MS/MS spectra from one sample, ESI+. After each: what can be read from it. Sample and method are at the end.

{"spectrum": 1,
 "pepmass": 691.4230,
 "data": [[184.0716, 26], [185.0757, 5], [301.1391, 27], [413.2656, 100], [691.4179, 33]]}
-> Likely formula C40H60O8 ([M+Na]+, ion C40H60NaO8+). Elutes at 299 s.
Peak assignments: 691.4179 = precursor; 301.1391 = C16H22NaO4+

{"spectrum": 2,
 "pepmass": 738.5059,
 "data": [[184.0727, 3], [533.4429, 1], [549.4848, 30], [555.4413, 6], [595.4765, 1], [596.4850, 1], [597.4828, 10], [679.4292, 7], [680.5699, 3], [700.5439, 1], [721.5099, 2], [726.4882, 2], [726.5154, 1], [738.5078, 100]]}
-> Tentative composition C39H74NNaO8P+. Class: Glycerophospholipids. Elutes at 321 s.
Peak assignments: 738.5078 = precursor; 679.4292 = C36H65NaO8P+; 597.4828 = C37H66NaO4+; 555.4413 = C36H59O4+

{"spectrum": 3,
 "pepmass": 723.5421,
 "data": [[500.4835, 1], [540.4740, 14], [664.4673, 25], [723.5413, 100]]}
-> A weak lead: SM 34:2;O2, C39H77N2O6P, [M+Na]+. Elutes at 318 s.
Peak assignments: 723.5413 = precursor; 664.4673 = C36H68NNaO6P+

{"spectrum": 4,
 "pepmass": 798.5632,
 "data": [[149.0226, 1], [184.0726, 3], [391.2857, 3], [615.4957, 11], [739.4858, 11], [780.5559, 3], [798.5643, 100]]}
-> Likely the lipid PC 34:1;O (C42H82NO9P, [M+Na]+). Elutes at 291 s.
Peak assignments: 798.5643 = precursor; 739.4858 = C39H73NaO9P+; 149.0226 = C8H5O3+

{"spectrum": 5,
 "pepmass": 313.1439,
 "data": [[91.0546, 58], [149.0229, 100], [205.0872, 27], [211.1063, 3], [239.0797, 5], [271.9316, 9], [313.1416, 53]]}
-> Tentatively Benzyl butyl phthalate, CCCCOC(=O)c1ccccc1C(=O)OCc1ccccc1 or a related isomer (C19H20O4, [M+H]+). The call may need more than this one scan. Elutes at 297 s.
Peak assignments: 313.1416 = precursor; 149.0229 = C8H5O3+; 91.0546 = C7H7+
Chance of each structure for C19H20O4 [M+H]+: Benzyl butyl phthalate, CCCCOC(=O)c1ccccc1C(=O)OCc1ccccc1 59%; something else 41%

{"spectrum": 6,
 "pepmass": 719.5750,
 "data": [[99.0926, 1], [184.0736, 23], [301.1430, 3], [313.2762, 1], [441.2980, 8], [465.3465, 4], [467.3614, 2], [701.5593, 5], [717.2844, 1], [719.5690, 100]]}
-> Tentative composition C39H80N2O7P+. This scan alone may not settle the call. Elutes at 289 s.
Peak assignments: 719.5690 = precursor; 701.5593 = C39H78N2O6P+; 467.3614 = C23H52N2O5P+; 465.3465 = C23H50N2O5P+; 441.2980 = C21H46O7P+; 301.1430 = C18H21O4+; 184.0736 = C5H15NO4P+

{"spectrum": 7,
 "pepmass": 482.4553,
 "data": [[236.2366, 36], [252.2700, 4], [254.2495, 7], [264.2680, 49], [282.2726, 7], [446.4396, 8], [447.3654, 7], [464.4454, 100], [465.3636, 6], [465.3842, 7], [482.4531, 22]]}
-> Tentative composition C30H60NO3+. This scan alone may not settle the call. Elutes at 330 s.
Peak assignments: 482.4531 = precursor; 464.4454 = C30H58NO2+; 264.2680 = C18H34N+; 236.2366 = C16H30N+

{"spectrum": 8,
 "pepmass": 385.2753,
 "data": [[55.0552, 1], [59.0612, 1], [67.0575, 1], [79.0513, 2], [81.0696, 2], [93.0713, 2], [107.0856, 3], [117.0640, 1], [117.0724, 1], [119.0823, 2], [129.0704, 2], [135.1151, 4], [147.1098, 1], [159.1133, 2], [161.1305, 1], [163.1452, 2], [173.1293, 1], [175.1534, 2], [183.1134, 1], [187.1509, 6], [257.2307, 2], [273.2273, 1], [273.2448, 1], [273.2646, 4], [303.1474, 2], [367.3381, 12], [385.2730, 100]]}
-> Tentative composition C25H37O3+. The call may need more than this one scan. Elutes at 315 s.

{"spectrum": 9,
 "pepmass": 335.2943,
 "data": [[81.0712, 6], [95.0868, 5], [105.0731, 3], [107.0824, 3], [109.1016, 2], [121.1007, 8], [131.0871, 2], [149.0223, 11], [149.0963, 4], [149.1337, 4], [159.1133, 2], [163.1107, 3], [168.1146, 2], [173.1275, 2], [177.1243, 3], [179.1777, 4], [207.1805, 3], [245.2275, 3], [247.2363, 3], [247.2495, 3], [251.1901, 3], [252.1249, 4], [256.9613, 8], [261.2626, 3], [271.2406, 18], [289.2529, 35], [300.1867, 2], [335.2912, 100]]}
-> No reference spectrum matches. Formula: undetermined. By mass alone: 149.0963 C10H13O+, 121.1007 C9H13+, 109.1016 C8H13+. Elutes at 308 s.

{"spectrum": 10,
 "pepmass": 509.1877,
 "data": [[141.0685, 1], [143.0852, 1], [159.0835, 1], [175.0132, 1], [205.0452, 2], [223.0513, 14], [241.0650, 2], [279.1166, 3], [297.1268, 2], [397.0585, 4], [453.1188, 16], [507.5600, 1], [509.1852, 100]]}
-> Likely metal adduct ion. Elutes at 284 s.

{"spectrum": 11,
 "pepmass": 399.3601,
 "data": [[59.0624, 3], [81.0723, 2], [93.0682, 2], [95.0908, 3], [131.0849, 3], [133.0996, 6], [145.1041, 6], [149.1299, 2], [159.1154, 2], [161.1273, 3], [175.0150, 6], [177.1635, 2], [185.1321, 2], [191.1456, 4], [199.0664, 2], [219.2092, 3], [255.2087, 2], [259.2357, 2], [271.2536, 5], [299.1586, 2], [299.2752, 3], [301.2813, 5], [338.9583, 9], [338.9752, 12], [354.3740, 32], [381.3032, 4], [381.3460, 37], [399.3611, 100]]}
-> Ion formula C28H47O+; adduct and structure open. This scan alone may not settle the call. Elutes at 300 s.

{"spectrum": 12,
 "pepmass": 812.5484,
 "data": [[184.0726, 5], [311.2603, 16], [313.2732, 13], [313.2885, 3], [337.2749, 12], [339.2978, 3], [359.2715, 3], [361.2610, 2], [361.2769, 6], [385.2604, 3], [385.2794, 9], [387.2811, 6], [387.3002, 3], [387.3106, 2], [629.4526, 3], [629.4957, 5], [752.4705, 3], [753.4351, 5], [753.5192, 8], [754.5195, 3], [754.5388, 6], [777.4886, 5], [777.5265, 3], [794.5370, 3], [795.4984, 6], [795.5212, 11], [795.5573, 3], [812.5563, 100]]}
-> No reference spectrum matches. Formula: undetermined. Losses from the precursor: NH3 to 795.5212, H2O to 794.5370. Elutes at 301 s.

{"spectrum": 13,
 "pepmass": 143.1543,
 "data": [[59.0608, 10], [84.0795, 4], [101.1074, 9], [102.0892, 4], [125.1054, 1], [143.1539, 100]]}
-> Likely formula C8H18N2 ([M+H]+, ion C8H19N2+). Class: Organonitrogen compounds. Elutes at 302 s.
Peak assignments: 143.1539 = precursor; 101.1074 = C5H13N2+; 59.0608 = C2H7N2+
Chance of each structure for C8H18N2 [M+H]+: N,N'-di(propan-2-yl)ethene-1,2-diamine, CC(C)NC=CNC(C)C 6%; N,N'-di(propan-2-yl)ethanimidamide, CC(=NC(C)C)NC(C)C 6%; something else 88%

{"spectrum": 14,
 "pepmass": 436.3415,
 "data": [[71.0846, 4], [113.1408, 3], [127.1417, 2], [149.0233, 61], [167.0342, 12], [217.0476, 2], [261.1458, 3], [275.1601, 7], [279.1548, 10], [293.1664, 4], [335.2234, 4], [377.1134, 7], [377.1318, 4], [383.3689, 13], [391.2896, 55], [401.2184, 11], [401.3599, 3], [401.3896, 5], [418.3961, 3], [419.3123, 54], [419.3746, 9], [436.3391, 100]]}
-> Tentatively Diisononyl phthalate, CC(C)CCCCCCOC(=O)c1ccccc1C(=O)OCCCCCCC(C)C or a related isomer (C26H42O4, [M+NH4]+). Elutes at 298 s.

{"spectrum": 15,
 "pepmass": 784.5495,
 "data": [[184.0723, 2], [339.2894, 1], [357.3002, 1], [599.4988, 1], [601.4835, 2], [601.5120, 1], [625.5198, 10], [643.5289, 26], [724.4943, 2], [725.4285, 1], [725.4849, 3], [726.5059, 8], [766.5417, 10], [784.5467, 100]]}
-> Tentative composition C43H79NO9P+. Class: Glycerophospholipids. Elutes at 295 s.
Peak assignments: 784.5467 = precursor; 766.5417 = C43H77NO8P+; 726.5059 = C40H73NO8P+; 724.4943 = C40H71NO8P+; 643.5289 = C41H71O5+; 625.5198 = C41H69O4+; 601.4835 = C38H65O5+; 339.2894 = C21H39O3+; 184.0723 = C5H15NO4P+

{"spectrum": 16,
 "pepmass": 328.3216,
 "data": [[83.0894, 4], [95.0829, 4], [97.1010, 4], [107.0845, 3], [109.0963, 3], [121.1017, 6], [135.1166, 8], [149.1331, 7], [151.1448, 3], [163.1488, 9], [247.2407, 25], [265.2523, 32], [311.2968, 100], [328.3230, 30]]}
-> Ion formula C20H42NO2+; adduct and structure open. Elutes at 320 s.

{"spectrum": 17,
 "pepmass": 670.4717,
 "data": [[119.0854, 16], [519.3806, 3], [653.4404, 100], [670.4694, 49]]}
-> Likely formula C40H60O7 ([M+NH4]+, ion C40H64NO7+). Elutes at 325 s.
Peak assignments: 670.4694 = precursor; 653.4404 = C40H61O7+; 119.0854 = C9H11+
Chance of each structure for C40H60O7 [M+NH4]+: CCCCCCCCCCCCCCCCCC(=O)OCC(O)C1OC(c2ccc(C)cc2)OC2COC(c3ccc(C)cc3)OC21 30%; CCCCCCCCCCCCCCCCCC(=O)OCC(O)C1OC(c2ccc(C)c(C)c2)OC2COC(c3ccccc3)OC21 (in silico) 3%; CCCCCCCCCCCCCCCC(=O)OCC(O)C1OC(c2ccc(CC)cc2)OC2COC(c3ccc(CC)cc3)OC21 (in silico) 3%; something else 64%

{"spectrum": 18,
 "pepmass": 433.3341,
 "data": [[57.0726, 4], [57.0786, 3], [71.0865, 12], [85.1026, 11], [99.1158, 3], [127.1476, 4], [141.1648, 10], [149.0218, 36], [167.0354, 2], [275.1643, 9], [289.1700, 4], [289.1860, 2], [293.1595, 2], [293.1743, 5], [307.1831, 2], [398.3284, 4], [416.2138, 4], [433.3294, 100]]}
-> Ion formula C27H45O4+; adduct and structure open. This scan alone may not settle the call. Elutes at 303 s.

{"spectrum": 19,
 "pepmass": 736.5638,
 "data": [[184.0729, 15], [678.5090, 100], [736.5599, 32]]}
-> Tentative composition C44H71N7NaO+. This scan alone may not settle the call. Elutes at 312 s.
Peak assignments: 736.5599 = precursor; 678.5090 = C42H65N5NaO+; 184.0729 = C10H11NNaO+

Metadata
Sample origin: Homo sapiens
Medium: delipidated serum DMEM
Genotype: GCKR P446L overexpression
Time: 24 h
Strain: HuH-7 Lok
Material: cultured hepatoma cells
Method: positive mode QTOF lipidomics
Treatment: oleic acid 200 uM
Title: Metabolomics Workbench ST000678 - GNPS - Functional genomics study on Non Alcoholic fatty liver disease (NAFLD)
Tags: Metabolomics Workbench, ST000678, MS analysis
